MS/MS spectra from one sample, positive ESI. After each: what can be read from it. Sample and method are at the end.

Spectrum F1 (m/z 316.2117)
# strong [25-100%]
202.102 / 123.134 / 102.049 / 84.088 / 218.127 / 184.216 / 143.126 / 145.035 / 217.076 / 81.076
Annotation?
Tentative composition C16H30NO5+. Some main peaks are unassigned, so the spectrum may be mixed. Retention time: 562 s.

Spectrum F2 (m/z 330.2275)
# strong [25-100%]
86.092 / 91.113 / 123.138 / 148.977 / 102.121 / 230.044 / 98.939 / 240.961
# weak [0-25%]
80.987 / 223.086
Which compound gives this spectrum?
Tentative composition C17H32NO5+. A better scan would help confirm this. Some main peaks are unassigned, so the spectrum may be mixed. Retention time: 564 s.

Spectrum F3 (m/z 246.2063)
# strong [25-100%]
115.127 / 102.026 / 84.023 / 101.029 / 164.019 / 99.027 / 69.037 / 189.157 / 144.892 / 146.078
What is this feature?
Tentative composition C13H28NO3+. Some main peaks are unassigned, so the spectrum may be mixed. Retention time: 565 s.

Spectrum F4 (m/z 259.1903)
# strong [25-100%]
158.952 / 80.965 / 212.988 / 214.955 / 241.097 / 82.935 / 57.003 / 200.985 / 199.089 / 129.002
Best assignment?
Tentative composition C14H27O4+. Some main peaks are unassigned, so the spectrum may be mixed. Retention time: 562 s.

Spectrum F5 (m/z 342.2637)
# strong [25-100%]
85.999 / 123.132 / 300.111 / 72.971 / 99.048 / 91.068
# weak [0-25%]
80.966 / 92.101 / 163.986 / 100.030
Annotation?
Tentative composition C19H36NO4+. Some main peaks are unassigned, so the spectrum may be mixed. Retention time: 563 s.

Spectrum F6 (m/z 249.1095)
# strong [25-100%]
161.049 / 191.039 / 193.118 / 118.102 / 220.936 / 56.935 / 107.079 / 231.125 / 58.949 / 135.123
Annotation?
Composition C12H18NaO4+; not identified further. This ion alone may not settle the call. Retention time: 562 s.

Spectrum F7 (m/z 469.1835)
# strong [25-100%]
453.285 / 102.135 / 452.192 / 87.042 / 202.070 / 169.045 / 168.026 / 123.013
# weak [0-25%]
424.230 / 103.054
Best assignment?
Formula: undetermined. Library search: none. Retention time: 562 s.

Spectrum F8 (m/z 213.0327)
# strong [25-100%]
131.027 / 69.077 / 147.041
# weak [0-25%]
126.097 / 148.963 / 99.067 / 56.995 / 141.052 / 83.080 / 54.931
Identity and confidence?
Composition C8H9N2O3S+; not identified further. A better scan would help confirm this. Retention time: 565 s.

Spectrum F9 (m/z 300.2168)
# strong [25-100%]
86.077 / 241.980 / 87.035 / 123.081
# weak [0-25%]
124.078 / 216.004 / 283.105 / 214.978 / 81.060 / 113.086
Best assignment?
Composition C16H30NO4+; not identified further. A better scan would help confirm this. Some main peaks are unassigned, so the spectrum may be mixed. Retention time: 564 s.

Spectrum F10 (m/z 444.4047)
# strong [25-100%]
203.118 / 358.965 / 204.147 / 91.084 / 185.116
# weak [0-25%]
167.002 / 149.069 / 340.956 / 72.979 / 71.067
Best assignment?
Tentative composition C26H54NO4+. Some main peaks are unassigned, so the spectrum may be mixed. Retention time: 561 s.

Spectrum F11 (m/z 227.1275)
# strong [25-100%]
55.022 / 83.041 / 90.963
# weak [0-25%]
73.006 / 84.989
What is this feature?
Composition C12H19O4+; not identified further. A better scan would help confirm this. Some main peaks are unassigned, so the spectrum may be mixed. Retention time: 565 s.

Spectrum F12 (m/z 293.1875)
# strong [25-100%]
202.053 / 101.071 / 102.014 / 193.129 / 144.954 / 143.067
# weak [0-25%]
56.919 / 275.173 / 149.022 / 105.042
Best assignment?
Formula: undetermined. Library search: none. Retention time: 563 s.

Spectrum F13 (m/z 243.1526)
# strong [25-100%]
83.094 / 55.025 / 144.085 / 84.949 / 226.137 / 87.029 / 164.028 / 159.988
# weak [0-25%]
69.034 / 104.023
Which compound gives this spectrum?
Tentative composition C12H23N2OS+. A better scan would help confirm this. Some main peaks are unassigned, so the spectrum may be mixed. Retention time: 564 s.

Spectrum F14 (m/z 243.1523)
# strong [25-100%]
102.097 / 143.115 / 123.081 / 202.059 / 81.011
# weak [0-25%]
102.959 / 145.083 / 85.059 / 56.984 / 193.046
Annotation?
Tentative composition C12H23N2OS+. A better scan would help confirm this. Some main peaks are unassigned, so the spectrum may be mixed. Retention time: 563 s.

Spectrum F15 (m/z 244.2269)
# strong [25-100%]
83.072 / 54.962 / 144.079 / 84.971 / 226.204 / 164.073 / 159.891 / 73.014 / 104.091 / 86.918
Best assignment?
Tentative composition C14H30NO2+. Some main peaks are unassigned, so the spectrum may be mixed. Retention time: 562 s.

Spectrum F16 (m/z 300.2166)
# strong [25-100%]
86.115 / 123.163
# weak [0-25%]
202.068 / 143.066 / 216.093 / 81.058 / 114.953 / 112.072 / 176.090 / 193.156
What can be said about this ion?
Tentative composition C16H30NO4+. A better scan would help confirm this. Some main peaks are unassigned, so the spectrum may be mixed. Retention time: 562 s.

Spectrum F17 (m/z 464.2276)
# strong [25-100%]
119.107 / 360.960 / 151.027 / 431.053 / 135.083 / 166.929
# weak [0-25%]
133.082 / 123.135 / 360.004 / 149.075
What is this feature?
Tentative composition C24H34NO8+. Some main peaks are unassigned, so the spectrum may be mixed. Retention time: 565 s.

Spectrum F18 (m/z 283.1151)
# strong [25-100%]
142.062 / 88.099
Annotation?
The ion at 142.062 would be the monomer if this is a proton-bound dimer. Formula: undetermined. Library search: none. Retention time: 562 s.

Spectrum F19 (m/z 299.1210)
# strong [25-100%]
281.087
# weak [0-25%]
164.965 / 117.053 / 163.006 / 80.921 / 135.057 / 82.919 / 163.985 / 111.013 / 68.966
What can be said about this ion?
Ranked ion formulas (unconfirmed): C17H19N2OS+, score 0.13. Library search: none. Retention time: 563 s.

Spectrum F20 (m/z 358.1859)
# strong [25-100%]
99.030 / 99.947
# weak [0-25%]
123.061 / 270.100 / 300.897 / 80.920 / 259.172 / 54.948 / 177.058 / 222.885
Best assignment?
Tentative composition C17H28NO7+. A better scan would help confirm this. Some main peaks are unassigned, so the spectrum may be mixed. Retention time: 561 s.

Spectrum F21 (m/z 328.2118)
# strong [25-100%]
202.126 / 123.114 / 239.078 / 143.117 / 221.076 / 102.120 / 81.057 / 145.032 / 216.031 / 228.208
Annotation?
Formula: undetermined. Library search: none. Retention time: 561 s.

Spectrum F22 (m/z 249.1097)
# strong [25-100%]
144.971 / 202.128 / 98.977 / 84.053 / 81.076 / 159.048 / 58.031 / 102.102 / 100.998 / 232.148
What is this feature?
Composition C12H18NaO4+; not identified further. This ion alone may not settle the call. Some main peaks are unassigned, so the spectrum may be mixed. Retention time: 564 s.

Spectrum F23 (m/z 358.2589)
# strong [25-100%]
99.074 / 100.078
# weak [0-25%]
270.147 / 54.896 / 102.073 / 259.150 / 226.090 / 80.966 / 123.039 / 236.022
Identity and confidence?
Tentative composition C19H36NO5+. A better scan would help confirm this. Some main peaks are unassigned, so the spectrum may be mixed. Retention time: 565 s.

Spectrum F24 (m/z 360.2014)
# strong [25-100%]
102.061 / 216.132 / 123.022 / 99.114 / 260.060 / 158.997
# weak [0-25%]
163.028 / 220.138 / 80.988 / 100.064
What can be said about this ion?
Composition C17H30NO7+; not identified further. A better scan would help confirm this. Some main peaks are unassigned, so the spectrum may be mixed. Retention time: 563 s.

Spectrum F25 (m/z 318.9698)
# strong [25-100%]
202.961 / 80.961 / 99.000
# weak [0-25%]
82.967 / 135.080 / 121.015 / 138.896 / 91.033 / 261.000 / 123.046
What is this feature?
Reads as inorganic or metal-containing ion. A better scan would help confirm this. Retention time: 564 s.

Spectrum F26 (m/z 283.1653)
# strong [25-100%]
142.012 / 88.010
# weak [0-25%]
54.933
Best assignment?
Tentative composition C14H23N2O4+. A better scan would help confirm this. Retention time: 564 s.

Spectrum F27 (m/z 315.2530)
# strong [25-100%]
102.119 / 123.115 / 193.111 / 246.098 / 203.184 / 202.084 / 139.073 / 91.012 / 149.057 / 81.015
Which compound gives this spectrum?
Tentative composition C18H35O4+. A better scan would help confirm this. Some main peaks are unassigned, so the spectrum may be mixed. Retention time: 561 s.

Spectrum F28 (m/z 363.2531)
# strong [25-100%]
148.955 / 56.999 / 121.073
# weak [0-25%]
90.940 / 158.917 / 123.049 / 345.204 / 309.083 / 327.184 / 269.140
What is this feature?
Tentative composition C22H35O4+. A better scan would help confirm this. Some main peaks are unassigned, so the spectrum may be mixed. Retention time: 564 s.

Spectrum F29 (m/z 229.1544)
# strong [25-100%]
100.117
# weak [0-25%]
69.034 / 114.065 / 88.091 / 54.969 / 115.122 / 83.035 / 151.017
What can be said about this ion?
Tentative composition C11H21N2O3+. A better scan would help confirm this. Some main peaks are unassigned, so the spectrum may be mixed. Retention time: 565 s.

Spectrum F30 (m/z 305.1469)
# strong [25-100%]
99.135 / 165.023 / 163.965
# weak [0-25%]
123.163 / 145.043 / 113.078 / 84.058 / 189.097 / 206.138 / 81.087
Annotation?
Tentative composition C14H22N2NaO4+. A better scan would help confirm this. Some main peaks are unassigned, so the spectrum may be mixed. Retention time: 563 s.

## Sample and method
Sample origin: Homo sapiens
MS platform: Orbitrap Eclipse
Method: MS/MS in quadrupole linear ion trap
Material: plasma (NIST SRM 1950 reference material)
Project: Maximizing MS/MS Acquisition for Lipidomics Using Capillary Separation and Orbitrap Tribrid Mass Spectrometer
Keywords: lipidomics, nanoLC, tribrid instrument
Accession: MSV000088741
